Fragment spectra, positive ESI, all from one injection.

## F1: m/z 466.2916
466.2934 775 (C24H40N3O6+ (precursor)); 464.2732 69; 464.2271 42; 451.1032 28; 449.2773 23; 448.2826 30; 422.3107 36; 421.2712 27; 421.0895 29; 420.2875 159 (C23H38N3O4+ (loss of CH2O2)); 418.2726 25; 402.2755 39; 345.1732 44; 295.0973 25; 253.0863 28; 225.0899 31; 221.0812 23; 157.0808 57; 156.0773 1000 (C6H10N3O2+); 147.0443 34; 125.0970 24; 121.1001 23; 111.0748 28; 110.0720 622 (C5H8N3+); 95.0632 25; 93.0458 39; 84.0828 24; 83.0573 26.
Call: Likely formula C24H39N3O6 ([M+H]+, ion C24H40N3O6+). Retention 3.8 min.

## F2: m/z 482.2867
482.2875 1000 (C24H40N3O7+ (precursor)); 480.2771 181; 479.2764 70; 466.2951 156; 464.2740 209 (C24H38N3O6+ (loss of H2O)); 463.0616 80; 440.3042 81; 439.3047 74; 439.2825 65 (C23H39N2O6+ (loss of HNCO)); 438.2976 512 (C23H40N3O5+ (loss of CO2)); 437.2821 109; 436.2805 250 (C23H38N3O5+ (loss of CH2O2)); 427.1591 121; 420.2858 123 (C23H38N3O4+ (loss of CH2O3)); 418.2770 78; 409.1445 59; 315.1341 159; 253.0883 92 (C16H13O3+); 193.1256 62; 187.0751 180 (C12H11O2+); 175.0783 64; 157.0834 78; 156.0774 708 (C6H10N3O2+); 147.0479 61; 145.0632 61; 121.1002 60; 110.0713 408 (C5H8N3+); 95.0607 120 (C5H7N2+).
Call: Ion formula probably C24H40N3O7+. This scan alone may not settle the call. Retention 3.8 min.

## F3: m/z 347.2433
293.2130 256 (C18H29O3+ (loss of 3 H2O)); 275.1993 725 (C18H27O2+ (loss of H8O4)); 257.1927 200 (C18H25O+ (loss of H10O5)); 237.1492 335; 231.1573 179; 230.1544 1000; 175.1147 179; 163.1121 470 (C11H15O+); 161.1341 200 (C12H17+); 159.1173 290 (C12H15+); 157.1007 200 (C12H13+); 149.0968 533 (C10H13O+); 147.1181 428 (C11H15+); 145.1010 576 (C11H13+); 135.1172 181 (C10H15+); 133.1007 270 (C10H13+); 131.0860 229 (C10H11+); 125.0969 561 (C8H13O+); 121.1012 498 (C9H13+); 119.0866 241 (C9H11+); 109.1019 296 (C8H13+); 107.0859 699 (C8H11+); 105.0703 350 (C8H9+); 95.0865 491 (C7H11+); 95.0493 240 (C6H7O+); 93.0705 509 (C7H9+); 91.0546 188 (C7H7+); 81.0711 277 (C6H9+).
Call: Likely formula C18H34O6 ([M+H]+, ion C18H35O6+). This scan alone may not settle the call. Retention 3.9 min.

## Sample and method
Species: Ceratotherium simum simum
Acquired on: maXis
Study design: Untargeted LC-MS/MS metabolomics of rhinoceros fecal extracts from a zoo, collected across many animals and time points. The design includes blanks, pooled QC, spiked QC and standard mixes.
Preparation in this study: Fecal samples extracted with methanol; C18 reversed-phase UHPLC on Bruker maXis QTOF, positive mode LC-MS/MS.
Material: feces
Extract: methanol
Method: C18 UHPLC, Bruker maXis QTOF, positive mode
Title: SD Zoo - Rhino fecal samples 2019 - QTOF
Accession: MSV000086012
